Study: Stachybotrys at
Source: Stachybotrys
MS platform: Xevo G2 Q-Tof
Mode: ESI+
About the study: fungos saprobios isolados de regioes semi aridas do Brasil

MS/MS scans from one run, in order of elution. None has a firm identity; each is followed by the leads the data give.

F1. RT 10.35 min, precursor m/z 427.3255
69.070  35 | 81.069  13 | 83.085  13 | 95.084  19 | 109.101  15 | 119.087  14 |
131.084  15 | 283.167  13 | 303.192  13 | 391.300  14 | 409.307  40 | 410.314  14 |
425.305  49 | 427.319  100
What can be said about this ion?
Best ion formula, uncertain: C28H43O3+. This scan alone may not settle the call. Estimated probability 0.77.
Assigned peaks: 427.319 C28H43O3+ precursor; 409.307 C28H41O2+ (loss of H2O); 391.300 C28H39O+ (loss of 2 H2O); 283.167 C19H23O2+; 131.084 C10H11+; 109.101 C8H13+; 83.085 C6H11+; 81.069 C6H9+; 69.070 C5H9+

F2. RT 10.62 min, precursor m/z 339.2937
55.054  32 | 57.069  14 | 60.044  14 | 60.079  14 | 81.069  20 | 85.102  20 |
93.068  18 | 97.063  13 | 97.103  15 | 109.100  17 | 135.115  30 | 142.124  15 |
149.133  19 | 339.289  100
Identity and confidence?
C21H39O3+; most likely C21H38O3 as [M+H]+. No structure assigned.

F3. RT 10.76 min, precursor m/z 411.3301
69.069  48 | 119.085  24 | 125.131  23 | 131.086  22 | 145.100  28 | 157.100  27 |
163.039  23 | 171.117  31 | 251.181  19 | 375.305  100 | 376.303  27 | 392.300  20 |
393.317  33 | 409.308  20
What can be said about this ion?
Best ion formula, uncertain: C28H43O2+. Estimated probability 0.85.
Assigned peaks: 393.317 C28H41O+ (loss of H2O); 375.305 C28H39+ (loss of 2 H2O); 171.117 C13H15+; 157.100 C12H13+; 145.100 C11H13+; 131.086 C10H11+; 125.131 C9H17+; 119.085 C9H11+; 69.069 C5H9+

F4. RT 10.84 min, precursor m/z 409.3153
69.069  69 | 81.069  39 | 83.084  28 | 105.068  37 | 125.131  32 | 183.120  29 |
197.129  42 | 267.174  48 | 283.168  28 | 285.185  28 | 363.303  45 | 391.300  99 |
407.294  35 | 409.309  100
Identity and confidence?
Best ion formula, uncertain: C28H41O2+. Estimated probability 0.59.
Assigned peaks: 409.309 C28H41O2+ precursor; 391.300 C28H39O+ (loss of H2O); 363.303 C27H39+ (loss of CH2O2); 285.185 C19H25O2+; 283.168 C19H23O2+; 267.174 C19H23O+; 125.131 C9H17+; 83.084 C6H11+; 81.069 C6H9+; 69.069 C5H9+

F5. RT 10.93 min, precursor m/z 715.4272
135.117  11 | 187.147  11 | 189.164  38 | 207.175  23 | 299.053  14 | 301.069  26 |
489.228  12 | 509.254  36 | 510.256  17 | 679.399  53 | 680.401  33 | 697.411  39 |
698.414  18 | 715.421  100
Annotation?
Best ion formula, uncertain: C44H59O8+. Estimated probability 0.50.
Assigned peaks: 715.421 C44H59O8+ precursor; 697.411 C44H57O7+ (loss of H2O); 680.401 C44H56O6+•; 679.399 C44H55O6+ (loss of 2 H2O); 509.254 C30H37O7+; 489.228 C30H33O6+; 301.069 C16H13O6+; 299.053 C16H11O6+; 207.175 C14H23O+; 189.164 C14H21+; 187.147 C14H19+; 135.117 C10H15+

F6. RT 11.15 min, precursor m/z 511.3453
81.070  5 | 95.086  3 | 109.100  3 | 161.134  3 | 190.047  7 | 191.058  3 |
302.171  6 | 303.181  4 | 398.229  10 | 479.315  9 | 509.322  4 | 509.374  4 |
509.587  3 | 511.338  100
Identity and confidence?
Best ion formula, uncertain: C30H48NaO5+. This scan alone may not settle the call.

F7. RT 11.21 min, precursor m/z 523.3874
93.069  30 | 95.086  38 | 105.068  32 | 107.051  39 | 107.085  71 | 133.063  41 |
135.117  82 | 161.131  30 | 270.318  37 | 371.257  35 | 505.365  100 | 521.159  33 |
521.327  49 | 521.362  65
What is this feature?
Low-mass fragments fit 135.117 C10H15+, 107.085 C8H11+, 95.086 C7H11+, 93.069 C7H9+. Formula: undetermined. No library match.

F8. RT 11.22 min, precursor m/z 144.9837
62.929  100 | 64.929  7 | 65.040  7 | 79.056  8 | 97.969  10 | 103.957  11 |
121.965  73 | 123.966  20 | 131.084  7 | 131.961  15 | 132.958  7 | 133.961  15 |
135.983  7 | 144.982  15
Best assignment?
Likely inorganic or metal-containing ion. Estimated probability 0.80.

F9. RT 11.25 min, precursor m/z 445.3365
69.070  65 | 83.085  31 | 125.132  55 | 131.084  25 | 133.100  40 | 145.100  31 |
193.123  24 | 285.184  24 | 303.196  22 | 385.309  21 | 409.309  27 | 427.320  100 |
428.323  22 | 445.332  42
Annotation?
C28H45O4+; most likely C28H44O4 as [M+H]+. No structure assigned. Estimated probability 0.72.
Chance of each structure for C28H44O4 [M+H]+: 3beta,5alpha,9alpha-trihydroxyergosta-7,22-dien-6-one, CC(C)C(C)C=CC(C)C1CCC2C3=CC(=O)C4(O)CC(O)CCC4(C)C3(O)CCC21C (0.07); CC(C)C(C)C=CC(C)C1CCC2C1(C)CCC1C23OOC2(C=C3O)CC(O)CCC12C (0.05); something else (0.88)
Assigned peaks: 445.332 C28H45O4+ precursor; 427.320 C28H43O3+ (loss of H2O); 409.309 C28H41O2+ (loss of 2 H2O); 385.309 C26H41O2+ (loss of C2H4O2); 303.196 C19H27O3+; 285.184 C19H25O2+; 193.123 C12H17O2+; 145.100 C11H13+; 133.100 C10H13+; 131.084 C10H11+; 125.132 C9H17+; 83.085 C6H11+; 69.070 C5H9+

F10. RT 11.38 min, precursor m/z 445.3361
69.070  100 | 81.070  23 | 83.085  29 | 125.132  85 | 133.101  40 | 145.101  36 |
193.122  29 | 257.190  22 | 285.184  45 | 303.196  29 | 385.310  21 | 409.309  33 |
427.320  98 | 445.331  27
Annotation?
C28H45O4+; most likely C28H44O4 as [M+H]+. No structure assigned. Estimated probability 0.87.
Chance of each structure for C28H44O4 [M+H]+: 3beta,5alpha,9alpha-trihydroxyergosta-7,22-dien-6-one, CC(C)C(C)C=CC(C)C1CCC2C3=CC(=O)C4(O)CC(O)CCC4(C)C3(O)CCC21C (0.33); CC(C)C(C)C=CC(C)C1CCC2C3(CCC12C)CC(=O)C1(O)CC(O)CCC1(C)C3=O (0.08); CC(C)C(C)C=CC(C)C1CCC2C1(C)CCC1C23OOC2(C=C3O)CC(O)CCC12C (0.07); 5,9-Epidioxy-3-hydroxyergost-7-en-6-one, CC(C)C(C)CCC(C)C1CCC2C3=CC(=O)C45CC(O)CCC4(C)C3(CCC21C)OO5 (0.03); something else (0.49)
Assigned peaks: 445.331 C28H45O4+ precursor; 427.320 C28H43O3+ (loss of H2O); 409.309 C28H41O2+ (loss of 2 H2O); 385.310 C26H41O2+ (loss of C2H4O2); 303.196 C19H27O3+; 285.184 C19H25O2+; 257.190 C18H25O+; 193.122 C12H17O2+; 145.101 C11H13+; 133.101 C10H13+; 125.132 C9H17+; 83.085 C6H11+; 81.070 C6H9+; 69.070 C5H9+

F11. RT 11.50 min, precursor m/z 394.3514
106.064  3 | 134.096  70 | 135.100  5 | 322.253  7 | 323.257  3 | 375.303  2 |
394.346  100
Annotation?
Likely DODPA, CC(C)(C)CC(C)(C)c1ccc(Nc2ccc(C(C)(C)CC(C)(C)C)cc2)cc1 (C28H43N, [M+H]+). Estimated probability 0.79.
Chance of each structure for C28H43N [M+H]+: DODPA, CC(C)(C)CC(C)(C)c1ccc(Nc2ccc(C(C)(C)CC(C)(C)C)cc2)cc1 (0.79); something else (0.21)
Assigned peaks: 394.346 C28H44N+ precursor; 322.253 C23H32N+ (*C(C)(C)c1ccc(Nc2ccc(C(C)(C)CC(C)(C)C)cc2)cc1); 134.096 C9H12N+; 106.064 C7H8N+

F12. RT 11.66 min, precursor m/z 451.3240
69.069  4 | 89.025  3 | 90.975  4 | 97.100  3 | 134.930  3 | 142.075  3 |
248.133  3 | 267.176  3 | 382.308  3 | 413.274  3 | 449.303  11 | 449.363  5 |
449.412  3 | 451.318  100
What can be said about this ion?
Low-mass fragments fit 97.100 C7H13+, 69.069 C5H9+. Formula: undetermined. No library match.

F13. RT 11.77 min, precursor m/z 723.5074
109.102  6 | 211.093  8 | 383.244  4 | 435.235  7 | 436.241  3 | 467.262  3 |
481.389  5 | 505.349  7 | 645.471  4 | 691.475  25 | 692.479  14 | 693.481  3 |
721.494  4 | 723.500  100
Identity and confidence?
Mass differences fit CH4O to 691.475. Low-mass fragments fit 109.102 C8H13+. Formula: undetermined. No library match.

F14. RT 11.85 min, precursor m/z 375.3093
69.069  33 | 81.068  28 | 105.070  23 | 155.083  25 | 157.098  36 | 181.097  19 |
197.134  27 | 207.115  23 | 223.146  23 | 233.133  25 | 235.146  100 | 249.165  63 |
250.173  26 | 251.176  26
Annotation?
Best ion formula, uncertain: C28H39+. Another ion of the same compound would help confirm this.

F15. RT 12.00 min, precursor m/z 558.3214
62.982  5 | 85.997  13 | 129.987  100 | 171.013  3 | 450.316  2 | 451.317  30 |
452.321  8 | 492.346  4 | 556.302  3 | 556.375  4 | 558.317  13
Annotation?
Candidate ion formulas, none certain: C26H50NNaO8P+ (75% of fragment height). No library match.
